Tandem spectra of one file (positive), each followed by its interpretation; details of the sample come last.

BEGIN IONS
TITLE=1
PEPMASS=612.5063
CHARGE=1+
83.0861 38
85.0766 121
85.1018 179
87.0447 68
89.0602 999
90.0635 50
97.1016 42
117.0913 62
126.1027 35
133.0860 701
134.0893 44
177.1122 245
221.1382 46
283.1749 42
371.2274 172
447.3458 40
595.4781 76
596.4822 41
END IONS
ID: Tentatively CCCCCCCCCCCCCCCCOCCOCCOCCOCCOCCOCCOCCOCCO or a related isomer (C32H66O9, [M+NH4]+). Class: Organooxygen compounds. Confidence 0.53. RT = 357 s.
Peak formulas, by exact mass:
- 85.1018 = C6H13+
- 87.0447 = C4H7O2+
- 97.1016 = C7H13+
- 117.0913 = C6H13O2+
- 283.1749 = C12H27O7+
- 371.2274 = C16H35O9+
- 595.4781 = C32H67O9+ (loss of NH3)
Chance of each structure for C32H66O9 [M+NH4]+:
- CCCCCCCCCCCCCCCCOCCOCCOCCOCCOCCOCCOCCOCCO 53%
- other 47%

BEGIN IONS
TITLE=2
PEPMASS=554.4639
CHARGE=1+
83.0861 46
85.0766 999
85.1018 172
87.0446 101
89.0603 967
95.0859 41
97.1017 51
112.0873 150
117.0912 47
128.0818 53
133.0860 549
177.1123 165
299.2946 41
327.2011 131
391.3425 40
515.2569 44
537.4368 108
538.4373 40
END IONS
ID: C29H64NO8+; most likely C29H60O8 as [M+NH4]+. No structure assigned. Class: Organooxygen compounds. Confidence 0.94. RT = 360 s.
Peak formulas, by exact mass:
- 83.0861 = C6H11+
- 85.1018 = C6H13+
- 87.0446 = C4H7O2+
- 95.0859 = C7H11+
- 97.1017 = C7H13+
- 117.0912 = C6H13O2+
- 299.2946 = C19H39O2+
- 327.2011 = C14H31O8+
- 391.3425 = C22H47O5+
- 537.4368 = C29H61O8+ (loss of NH3)
Chance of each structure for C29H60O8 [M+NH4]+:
- CCCCCCCCCCCCCCCOCCOCCOCCOCCOCCOCCOCCO 48%
- other 52%

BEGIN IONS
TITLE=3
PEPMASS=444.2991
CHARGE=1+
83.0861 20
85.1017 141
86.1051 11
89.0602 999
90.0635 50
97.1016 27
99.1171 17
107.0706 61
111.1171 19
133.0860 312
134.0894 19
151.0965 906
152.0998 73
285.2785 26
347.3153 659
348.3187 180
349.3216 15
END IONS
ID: [M+NH4]+ of C20H42O7S; probably 2-[2-(2-tetradecoxyethoxy)ethoxy]ethyl hydrogen sulfate, CCCCCCCCCCCCCCOCCOCCOCCOS(=O)(=O)O or a near isomer. Class: Organic sulfuric acids and derivatives. Confidence 0.72. RT = 358 s.
Peak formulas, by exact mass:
- 85.1017 = C6H13+
- 89.0602 = C4H9O2+
- 107.0706 = C4H11O3+
- 133.0860 = C6H13O3+
- 151.0965 = C6H15O4+
- 347.3153 = C20H43O4+ (loss of H3NO3S)
Chance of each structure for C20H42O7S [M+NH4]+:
- 2-[2-(2-tetradecoxyethoxy)ethoxy]ethyl hydrogen sulfate, CCCCCCCCCCCCCCOCCOCCOCCOS(=O)(=O)O 72%
- other 28%

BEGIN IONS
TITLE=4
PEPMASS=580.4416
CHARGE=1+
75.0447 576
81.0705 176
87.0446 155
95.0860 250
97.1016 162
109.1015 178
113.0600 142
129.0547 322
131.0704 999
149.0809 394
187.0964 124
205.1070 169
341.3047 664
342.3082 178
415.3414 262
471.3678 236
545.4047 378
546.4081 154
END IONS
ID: Ion formula probably C30H62NO9+. Another ion of the same compound would help confirm this. Confidence 0.65. RT = 349 s.
Peak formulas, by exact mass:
- 75.0447 = C3H7O2+
- 81.0705 = C6H9+
- 87.0446 = C4H7O2+
- 95.0860 = C7H11+
- 97.1016 = C7H13+
- 109.1015 = C8H13+
- 113.0600 = C6H9O2+
- 129.0547 = C6H9O3+
- 131.0704 = C6H11O3+
- 149.0809 = C6H13O4+
- 187.0964 = C9H15O4+
- 205.1070 = C9H17O5+
- 341.3047 = C21H41O3+
- 415.3414 = C24H47O5+
- 471.3678 = C27H51O6+
- 545.4047 = C30H57O8+ (loss of H2O + NH3)

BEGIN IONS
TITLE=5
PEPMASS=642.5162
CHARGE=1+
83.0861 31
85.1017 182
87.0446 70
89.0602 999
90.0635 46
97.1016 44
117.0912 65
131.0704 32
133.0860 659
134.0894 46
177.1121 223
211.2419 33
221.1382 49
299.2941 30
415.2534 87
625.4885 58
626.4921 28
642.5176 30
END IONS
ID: Tentatively CCCCCCCCCCCCCCCOCCOCCOCCOCCOCCOCCOCCOCCOCCO or a related isomer (C33H68O10, [M+NH4]+). Class: Organooxygen compounds. Confidence 0.52. RT = 349 s.
Peak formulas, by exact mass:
- 85.1017 = C6H13+
- 87.0446 = C4H7O2+
- 89.0602 = C4H9O2+
- 97.1016 = C7H13+
- 117.0912 = C6H13O2+
- 133.0860 = C6H13O3+
- 177.1121 = C8H17O4+
- 221.1382 = C10H21O5+
- 415.2534 = C18H39O10+
- 625.4885 = C33H69O10+ (loss of NH3)
- 642.5176 = C33H72NO10+ (precursor)
Chance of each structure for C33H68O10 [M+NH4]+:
- CCCCCCCCCCCCCCCOCCOCCOCCOCCOCCOCCOCCOCCOCCO 52%
- other 48%

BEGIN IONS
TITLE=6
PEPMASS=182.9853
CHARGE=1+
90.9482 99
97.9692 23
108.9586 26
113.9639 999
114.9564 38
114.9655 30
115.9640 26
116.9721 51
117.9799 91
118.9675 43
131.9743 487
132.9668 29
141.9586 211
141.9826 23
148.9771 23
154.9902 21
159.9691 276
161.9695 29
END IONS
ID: Likely inorganic or metal-containing ion. Confidence 0.80. RT = 360 s

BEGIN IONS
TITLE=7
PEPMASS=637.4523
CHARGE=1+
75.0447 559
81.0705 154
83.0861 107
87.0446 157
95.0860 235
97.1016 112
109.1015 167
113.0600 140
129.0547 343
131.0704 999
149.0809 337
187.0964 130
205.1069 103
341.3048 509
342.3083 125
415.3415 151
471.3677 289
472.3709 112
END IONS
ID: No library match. Tentative formulas, best first: C33H65O11+ (93% of fragment height); C34H61N4O7+ (96% of fragment height). Top candidate: [M+H]+ of C33H64O11. Under C33H65O11+: fragments: 471.3677 C27H51O6+, 415.3415 C24H47O5+, 341.3048 C21H41O3+, 205.1069 C9H17O5+, 187.0964 C9H15O4+, 149.0809 C6H13O4+, 131.0704 C6H11O3+, 129.0547 C6H9O3+, 113.0600 C6H9O2+, 109.1015 C8H13+, 97.1016 C7H13+, 95.0860 C7H11+, 87.0446 C4H7O2+, 83.0861 C6H11+, 81.0705 C6H9+, 75.0447 C3H7O2+. RT = 343 s

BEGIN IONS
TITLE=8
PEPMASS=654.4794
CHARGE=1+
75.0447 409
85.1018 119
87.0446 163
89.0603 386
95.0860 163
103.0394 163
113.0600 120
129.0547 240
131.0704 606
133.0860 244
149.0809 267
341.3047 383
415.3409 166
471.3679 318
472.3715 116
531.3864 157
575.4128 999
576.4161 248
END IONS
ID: C33H68NO11+; most likely C33H64O11 as [M+NH4]+. No structure assigned. Class: Fatty Acyls. This scan alone may not settle the call. Confidence 0.88. RT = 348 s.
Peak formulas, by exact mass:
- 75.0447 = C3H7O2+
- 85.1018 = C6H13+
- 87.0446 = C4H7O2+
- 89.0603 = C4H9O2+
- 95.0860 = C7H11+
- 103.0394 = C4H7O3+
- 113.0600 = C6H9O2+
- 129.0547 = C6H9O3+
- 131.0704 = C6H11O3+
- 133.0860 = C6H13O3+
- 149.0809 = C6H13O4+
- 341.3047 = C21H41O3+
- 415.3409 = C24H47O5+
- 575.4128 = C31H59O9+ (loss of C2H9NO2)
Chance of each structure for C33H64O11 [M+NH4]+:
- CCCCCCCCC(=O)OCCOCCOCCOCCOCCOCCOCCOCCOC(=O)CCCCCCC 39%
- CCCCCCCCC(=O)OCCOCCOCCOCCOCCOCCOCCOCCOC(=O)C(CC)CCCC 7%
- other 54%

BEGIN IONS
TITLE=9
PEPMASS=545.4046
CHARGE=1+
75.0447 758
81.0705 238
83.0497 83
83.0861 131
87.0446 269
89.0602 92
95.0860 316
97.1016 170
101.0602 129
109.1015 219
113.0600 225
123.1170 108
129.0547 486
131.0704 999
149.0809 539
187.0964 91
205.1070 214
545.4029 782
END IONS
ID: Ion formula probably C28H58NaO8+. Another ion of the same compound would help confirm this. Confidence 0.66. RT = 343 s.
Peak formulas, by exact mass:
- 75.0447 = C3H7O2+
- 81.0705 = C6H9+
- 83.0497 = C5H7O+
- 83.0861 = C6H11+
- 87.0446 = C4H7O2+
- 95.0860 = C7H11+
- 97.1016 = C7H13+
- 101.0602 = C5H9O2+
- 109.1015 = C8H13+
- 113.0600 = C6H9O2+
- 123.1170 = C9H15+
- 129.0547 = C6H9O3+
- 131.0704 = C6H11O3+
- 149.0809 = C6H13O4+
- 187.0964 = C9H15O4+
- 205.1070 = C9H17O5+
- 545.4029 = C28H58NaO8+ (precursor)

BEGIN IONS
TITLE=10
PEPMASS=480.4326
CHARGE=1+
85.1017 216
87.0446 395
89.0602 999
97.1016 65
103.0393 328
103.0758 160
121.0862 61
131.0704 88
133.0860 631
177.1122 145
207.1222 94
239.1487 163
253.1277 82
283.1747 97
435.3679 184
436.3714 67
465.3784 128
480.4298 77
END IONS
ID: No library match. Formula: undetermined. Small ions: 133.0860 C6H13O3+, 131.0704 C6H11O3+, 121.0862 C5H13O3+, 103.0758 C5H11O2+, 103.0393 C4H7O3+, 97.1016 C7H13+, 89.0602 C4H9O2+, 87.0446 C4H7O2+, 85.1017 C6H13+. Often a marker: 133.0860 (polyethylene glycol unit), 89.0602 (polyethylene glycol unit); isomers are possible. RT = 350 s

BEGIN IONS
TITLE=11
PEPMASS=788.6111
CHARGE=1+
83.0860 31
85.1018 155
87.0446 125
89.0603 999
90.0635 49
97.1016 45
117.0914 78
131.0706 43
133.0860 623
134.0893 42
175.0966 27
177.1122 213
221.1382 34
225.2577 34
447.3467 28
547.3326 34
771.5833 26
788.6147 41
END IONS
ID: Tentatively CCCCCCCCCCCCCCCCOCCOCCOCCOCCOCCOCCOCCOCCOCCOCCOCCOCCO or a related isomer (C40H82O13, [M+NH4]+). Class: Organooxygen compounds. Confidence 0.52. RT = 357 s.
Peak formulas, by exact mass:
- 85.1018 = C6H13+
- 87.0446 = C4H7O2+
- 89.0603 = C4H9O2+
- 97.1016 = C7H13+
- 117.0914 = C6H13O2+
- 131.0706 = C6H11O3+
- 133.0860 = C6H13O3+
- 177.1122 = C8H17O4+
- 788.6147 = C40H86NO13+ (precursor)
Chance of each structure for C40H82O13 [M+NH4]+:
- CCCCCCCCCCCCCCCCOCCOCCOCCOCCOCCOCCOCCOCCOCCOCCOCCOCCO 38%
- CCCCCCCCC(CCCCCC)COCCOCCOCCOCCOCCOCCOCCOCCOCCOCCOCCOCCO 5%
- CCCCCCCCCCCCC(CC)COCCOCCOCCOCCOCCOCCOCCOCCOCCOCCOCCOCCO 4%
- other 53%

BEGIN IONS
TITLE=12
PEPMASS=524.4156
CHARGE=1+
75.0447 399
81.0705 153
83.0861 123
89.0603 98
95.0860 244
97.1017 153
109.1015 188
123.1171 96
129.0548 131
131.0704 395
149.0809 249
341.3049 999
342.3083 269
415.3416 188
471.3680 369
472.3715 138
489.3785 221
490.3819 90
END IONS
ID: Composition C27H58NO8+; not identified further. Class: Glycerolipids. Confidence 0.93. RT = 340 s.
Peak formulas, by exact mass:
- 75.0447 = C3H7O2+
- 81.0705 = C6H9+
- 83.0861 = C6H11+
- 95.0860 = C7H11+
- 97.1017 = C7H13+
- 109.1015 = C8H13+
- 123.1171 = C9H15+
- 129.0548 = C6H9O3+
- 131.0704 = C6H11O3+
- 149.0809 = C6H13O4+
- 415.3416 = C24H47O5+
- 471.3680 = C27H51O6+ (loss of 2 H2O + NH3)
- 489.3785 = C27H53O7+ (loss of H2O + NH3)

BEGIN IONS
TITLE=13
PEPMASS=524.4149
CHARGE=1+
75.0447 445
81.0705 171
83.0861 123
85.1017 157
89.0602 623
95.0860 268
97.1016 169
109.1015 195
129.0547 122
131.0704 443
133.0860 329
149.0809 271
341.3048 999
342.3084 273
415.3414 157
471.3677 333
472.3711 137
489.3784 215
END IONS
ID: Composition C27H58NO8+; not identified further. Class: Glycerolipids. Confidence 0.93. RT = 345 s.
Peak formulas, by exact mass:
- 75.0447 = C3H7O2+
- 81.0705 = C6H9+
- 83.0861 = C6H11+
- 85.1017 = C6H13+
- 95.0860 = C7H11+
- 97.1016 = C7H13+
- 109.1015 = C8H13+
- 129.0547 = C6H9O3+
- 131.0704 = C6H11O3+
- 149.0809 = C6H13O4+
- 415.3414 = C24H47O5+
- 471.3677 = C27H51O6+ (loss of 2 H2O + NH3)
- 489.3784 = C27H53O7+ (loss of H2O + NH3)

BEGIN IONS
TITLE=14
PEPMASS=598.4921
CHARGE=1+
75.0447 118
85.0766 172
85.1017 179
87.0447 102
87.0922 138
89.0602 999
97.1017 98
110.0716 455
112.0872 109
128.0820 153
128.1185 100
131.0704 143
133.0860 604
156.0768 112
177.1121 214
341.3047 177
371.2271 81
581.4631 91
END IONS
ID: Ion formula probably C31H68NO9+. This scan alone may not settle the call. Confidence 0.70. RT = 358 s.
Peak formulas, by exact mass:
- 75.0447 = C3H7O2+
- 85.1017 = C6H13+
- 87.0447 = C4H7O2+
- 97.1017 = C7H13+
- 131.0704 = C6H11O3+
- 371.2271 = C16H35O9+
- 581.4631 = C31H65O9+ (loss of NH3)
Chance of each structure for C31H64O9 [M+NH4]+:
- CCCCCCCCCCCCCCCOCCOCCOCCOCCOCCOCCOCCOCCO 24%
- CCCCCCCCCCCCOCCOCCOCCOCCOCCOCCOCCOCCOC(C)C 3%
- other 73%

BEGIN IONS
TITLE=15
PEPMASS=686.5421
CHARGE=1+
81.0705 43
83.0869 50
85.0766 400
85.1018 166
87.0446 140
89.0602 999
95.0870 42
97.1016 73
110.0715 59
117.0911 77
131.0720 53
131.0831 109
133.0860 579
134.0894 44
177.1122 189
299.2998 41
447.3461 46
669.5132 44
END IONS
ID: Tentatively CCCCCCCCCCCCCCCOCCOCCOCCOCCOCCOCCOCCOCCOCCOCCO or a related isomer (C35H72O11, [M+NH4]+). Class: Organooxygen compounds. This scan alone may not settle the call. Confidence 0.52. RT = 357 s.
Peak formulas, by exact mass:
- 81.0705 = C6H9+
- 85.1018 = C6H13+
- 87.0446 = C4H7O2+
- 89.0602 = C4H9O2+
- 97.1016 = C7H13+
- 117.0911 = C6H13O2+
- 133.0860 = C6H13O3+
- 177.1122 = C8H17O4+
- 669.5132 = C35H73O11+ (loss of NH3)

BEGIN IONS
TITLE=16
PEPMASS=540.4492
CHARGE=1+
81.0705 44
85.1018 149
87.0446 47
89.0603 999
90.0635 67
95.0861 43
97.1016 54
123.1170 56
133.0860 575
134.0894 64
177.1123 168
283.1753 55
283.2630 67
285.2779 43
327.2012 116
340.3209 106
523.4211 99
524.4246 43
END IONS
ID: Tentatively CCCCCCCCCCCCCCOCCOCCOCCOCCOCCOCCOCCO or a related isomer (C28H58O8, [M+NH4]+). Class: Organooxygen compounds. Confidence 0.51. RT = 352 s.
Peak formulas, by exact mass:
- 81.0705 = C6H9+
- 85.1018 = C6H13+
- 87.0446 = C4H7O2+
- 95.0861 = C7H11+
- 97.1016 = C7H13+
- 123.1170 = C9H15+
- 283.1753 = C12H27O7+
- 283.2630 = C18H35O2+
- 285.2779 = C18H37O2+
- 327.2012 = C14H31O8+
- 523.4211 = C28H59O8+ (loss of NH3)
Chance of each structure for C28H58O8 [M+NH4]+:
- CCCCCCCCCCCCCCOCCOCCOCCOCCOCCOCCOCCO 51%
- other 49%

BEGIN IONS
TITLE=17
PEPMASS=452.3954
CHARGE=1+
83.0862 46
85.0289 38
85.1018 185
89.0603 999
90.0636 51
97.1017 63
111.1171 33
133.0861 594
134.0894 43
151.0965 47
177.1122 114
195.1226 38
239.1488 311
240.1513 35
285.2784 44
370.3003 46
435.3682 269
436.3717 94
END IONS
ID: Tentatively CCCCCCCCCCCCCCOCCOCCOCCOCCOCCO or a related isomer (C24H50O6, [M+NH4]+). Class: Organooxygen compounds. Confidence 0.54. RT = 360 s.
Peak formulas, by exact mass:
- 83.0862 = C6H11+
- 85.1018 = C6H13+
- 97.1017 = C7H13+
- 151.0965 = C6H15O4+
- 239.1488 = C10H23O6+
- 435.3682 = C24H51O6+ (loss of NH3)
Chance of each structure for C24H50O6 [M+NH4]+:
- CCCCCCCCCCCCCCOCCOCCOCCOCCOCCO 54%
- other 46%

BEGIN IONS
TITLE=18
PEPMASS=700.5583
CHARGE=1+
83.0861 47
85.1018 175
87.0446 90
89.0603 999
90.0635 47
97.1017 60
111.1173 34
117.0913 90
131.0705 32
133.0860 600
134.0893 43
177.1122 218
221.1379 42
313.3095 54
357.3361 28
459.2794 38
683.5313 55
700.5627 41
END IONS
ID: Tentatively CCCCCCCCCCCCCCCCOCCOCCOCCOCCOCCOCCOCCOCCOCCOCCO or a related isomer (C36H74O11, [M+NH4]+). Class: Organooxygen compounds. Confidence 0.51. RT = 359 s.
Peak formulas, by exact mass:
- 83.0861 = C6H11+
- 85.1018 = C6H13+
- 87.0446 = C4H7O2+
- 89.0603 = C4H9O2+
- 97.1017 = C7H13+
- 117.0913 = C6H13O2+
- 133.0860 = C6H13O3+
- 177.1122 = C8H17O4+
- 221.1379 = C10H21O5+
- 313.3095 = C20H41O2+
- 683.5313 = C36H75O11+ (loss of NH3)
- 700.5627 = C36H78NO11+ (precursor)
Chance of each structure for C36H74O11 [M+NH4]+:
- CCCCCCCCCCCCCCCCOCCOCCOCCOCCOCCOCCOCCOCCOCCOCCO 51%
- other 49%

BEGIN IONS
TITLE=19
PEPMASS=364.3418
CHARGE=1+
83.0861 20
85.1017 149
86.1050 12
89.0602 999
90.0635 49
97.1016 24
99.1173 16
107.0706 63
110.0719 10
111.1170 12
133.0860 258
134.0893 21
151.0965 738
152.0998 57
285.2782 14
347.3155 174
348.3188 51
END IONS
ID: Tentatively 2-[2-(2-tetradecoxyethoxy)ethoxy]ethanol, CCCCCCCCCCCCCCOCCOCCOCCO or a related isomer (C20H42O4, [M+NH4]+). Class: Organooxygen compounds. Confidence 0.61. RT = 349 s.
Peak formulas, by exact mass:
- 85.1017 = C6H13+
- 107.0706 = C4H11O3+
- 151.0965 = C6H15O4+
- 347.3155 = C20H43O4+ (loss of NH3)
Chance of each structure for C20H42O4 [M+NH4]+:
- 2-[2-(2-tetradecoxyethoxy)ethoxy]ethanol, CCCCCCCCCCCCCCOCCOCCOCCO 61%
- other 39%

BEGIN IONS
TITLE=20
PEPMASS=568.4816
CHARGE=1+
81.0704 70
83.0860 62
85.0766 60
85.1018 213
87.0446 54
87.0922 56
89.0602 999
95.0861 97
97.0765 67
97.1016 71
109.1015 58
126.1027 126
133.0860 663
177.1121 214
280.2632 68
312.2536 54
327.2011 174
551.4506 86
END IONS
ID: Tentatively CCCCCCCCCCCCCCCCOCCOCCOCCOCCOCCOCCOCCO or a related isomer (C30H62O8, [M+NH4]+). Class: Organooxygen compounds. Confidence 0.67. RT = 357 s.
Peak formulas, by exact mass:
- 81.0704 = C6H9+
- 83.0860 = C6H11+
- 85.1018 = C6H13+
- 87.0446 = C4H7O2+
- 95.0861 = C7H11+
- 97.1016 = C7H13+
- 109.1015 = C8H13+
- 280.2632 = C18H34NO+
- 312.2536 = C18H34NO3+
- 327.2011 = C14H31O8+
- 551.4506 = C30H63O8+ (loss of NH3)
Chance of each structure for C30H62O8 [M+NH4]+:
- CCCCCCCCCCCCCCCCOCCOCCOCCOCCOCCOCCOCCO 67%
- other 33%

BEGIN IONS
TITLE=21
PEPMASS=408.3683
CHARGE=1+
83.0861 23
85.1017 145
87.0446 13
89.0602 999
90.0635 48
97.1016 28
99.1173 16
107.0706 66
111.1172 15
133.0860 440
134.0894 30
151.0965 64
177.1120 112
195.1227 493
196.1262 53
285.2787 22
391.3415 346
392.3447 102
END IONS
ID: Tentatively 2-[2-[2-(2-tetradecoxyethoxy)ethoxy]ethoxy]ethanol, CCCCCCCCCCCCCCOCCOCCOCCOCCO or a related isomer (C22H46O5, [M+NH4]+). Class: Organooxygen compounds. Confidence 0.69. RT = 348 s.
Peak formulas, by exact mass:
- 85.1017 = C6H13+
- 107.0706 = C4H11O3+
- 151.0965 = C6H15O4+
- 195.1227 = C8H19O5+
- 391.3415 = C22H47O5+ (loss of NH3)
Chance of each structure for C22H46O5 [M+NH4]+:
- 2-[2-[2-(2-tetradecoxyethoxy)ethoxy]ethoxy]ethanol, CCCCCCCCCCCCCCOCCOCCOCCOCCO 69%
- other 31%

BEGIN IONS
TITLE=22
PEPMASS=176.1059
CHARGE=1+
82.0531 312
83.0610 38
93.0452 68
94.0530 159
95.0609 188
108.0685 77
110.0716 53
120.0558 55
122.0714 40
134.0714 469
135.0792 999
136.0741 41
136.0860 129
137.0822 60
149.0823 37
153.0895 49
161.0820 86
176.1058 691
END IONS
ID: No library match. Formula: undetermined. Small ions: 134.0714 C7H8N3+. RT = 358 s

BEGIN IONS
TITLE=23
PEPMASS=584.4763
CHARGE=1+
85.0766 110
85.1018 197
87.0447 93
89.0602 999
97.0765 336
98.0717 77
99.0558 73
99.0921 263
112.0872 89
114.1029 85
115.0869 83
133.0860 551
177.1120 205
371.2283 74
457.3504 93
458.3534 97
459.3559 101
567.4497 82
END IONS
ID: C30H66NO9+; most likely C30H62O9 as [M+NH4]+. No structure assigned. Class: Organooxygen compounds. This scan alone may not settle the call. Confidence 0.84. RT = 361 s.
Peak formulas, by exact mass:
- 85.1018 = C6H13+
- 87.0447 = C4H7O2+
- 89.0602 = C4H9O2+
- 133.0860 = C6H13O3+
- 177.1120 = C8H17O4+
- 371.2283 = C16H35O9+
- 567.4497 = C30H63O9+ (loss of NH3)
Chance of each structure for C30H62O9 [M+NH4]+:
- CCCCCCCCCCCCCCOCCOCCOCCOCCOCCOCCOCCOCCO 37%
- other 63%

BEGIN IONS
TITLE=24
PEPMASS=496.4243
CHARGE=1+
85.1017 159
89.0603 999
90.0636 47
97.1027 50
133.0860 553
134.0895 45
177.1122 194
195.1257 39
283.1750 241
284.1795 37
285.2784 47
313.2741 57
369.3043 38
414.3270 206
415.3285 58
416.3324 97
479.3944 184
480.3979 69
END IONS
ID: Tentatively 3,6,9,12,15,18-Hexaoxadotriacontan-1-ol, CCCCCCCCCCCCCCOCCOCCOCCOCCOCCOCCO or a related isomer (C26H54O7, [M+NH4]+). Class: Organooxygen compounds. Confidence 0.57. RT = 361 s.
Peak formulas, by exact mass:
- 85.1017 = C6H13+
- 283.1750 = C12H27O7+
- 479.3944 = C26H55O7+ (loss of NH3)
Chance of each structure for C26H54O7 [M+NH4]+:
- 3,6,9,12,15,18-Hexaoxadotriacontan-1-ol, CCCCCCCCCCCCCCOCCOCCOCCOCCOCCOCCO 57%
- other 43%

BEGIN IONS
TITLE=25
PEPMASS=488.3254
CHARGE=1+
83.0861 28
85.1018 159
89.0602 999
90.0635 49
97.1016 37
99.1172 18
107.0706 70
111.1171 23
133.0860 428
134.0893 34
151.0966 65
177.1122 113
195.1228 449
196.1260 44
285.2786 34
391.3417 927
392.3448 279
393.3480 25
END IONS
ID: [M+NH4]+ of C22H46O8S; probably CCCCCCCCCCCCCCOCCOCCOCCOCCOS(=O)(=O)O or a near isomer. Class: Organic sulfuric acids and derivatives. Confidence 0.74. RT = 362 s.
Peak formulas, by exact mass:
- 85.1018 = C6H13+
- 89.0602 = C4H9O2+
- 107.0706 = C4H11O3+
- 133.0860 = C6H13O3+
- 151.0966 = C6H15O4+
- 177.1122 = C8H17O4+
- 195.1228 = C8H19O5+
- 391.3417 = C22H47O5+ (loss of H3NO3S)
Chance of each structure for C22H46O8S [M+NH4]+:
- CCCCCCCCCCCCCCOCCOCCOCCOCCOS(=O)(=O)O 74%
- other 26%

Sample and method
Listed for the study as a whole: Homo sapiens, environmental samples
Acquired on: Orbitrap (Q-Exactive)
Study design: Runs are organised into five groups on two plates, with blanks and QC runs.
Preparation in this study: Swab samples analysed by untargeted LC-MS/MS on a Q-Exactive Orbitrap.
Sample: material: swab
